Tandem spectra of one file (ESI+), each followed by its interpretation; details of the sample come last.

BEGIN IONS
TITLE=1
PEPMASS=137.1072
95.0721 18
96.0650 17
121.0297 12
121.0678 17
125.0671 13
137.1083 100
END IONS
Ion C8H13N2+, likely [M+H]+ of C8H12N2; structure open. It comes off at 505 s.

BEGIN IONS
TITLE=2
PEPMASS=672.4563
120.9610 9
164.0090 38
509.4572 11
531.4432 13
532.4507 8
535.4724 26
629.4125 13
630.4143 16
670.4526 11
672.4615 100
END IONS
Likely the lipid PE 29:0 (C34H68NO8P, [M+Na]+). It comes off at 517 s.
Annotated peaks: 164.0090 C2H8NNaO4P+; 532.4507 C30H63NO4P+; 629.4125 C32H63NaO8P+ (loss of C2H5N); 630.4143 C31H62NNaO8P+ (loss of C3H6); 672.4615 precursor

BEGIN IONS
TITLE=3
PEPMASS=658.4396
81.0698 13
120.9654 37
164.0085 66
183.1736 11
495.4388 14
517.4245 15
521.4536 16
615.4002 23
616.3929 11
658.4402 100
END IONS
Ion C33H66NNaO8P+, likely [M+Na]+ of C33H66NO8P; structure open. Class: Glycerophospholipids. It comes off at 490 s.
Annotated peaks: 81.0698 C6H9+; 164.0085 C2H8NNaO4P+; 183.1736 C12H23O+; 517.4245 C31H58NaO4+; 521.4536 C31H62NaO4+; 615.4002 C31H61NaO8P+ (loss of C2H5N); 616.3929 C30H60NNaO8P+ (loss of C3H6); 658.4402 precursor

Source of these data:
Species: Escherichia coli
Mass spectrometer: maXis 4G
Preparation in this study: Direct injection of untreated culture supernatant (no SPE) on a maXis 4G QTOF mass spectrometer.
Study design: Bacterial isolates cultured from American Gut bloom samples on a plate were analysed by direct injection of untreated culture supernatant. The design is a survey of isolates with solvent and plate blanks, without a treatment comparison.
Extract: untreated, no SPE
Method: direct injection, maXis 4G
Setting: American Gut bloom isolates
Material: culture supernatant
Title: AMG Bloom Attack untreated supernatant
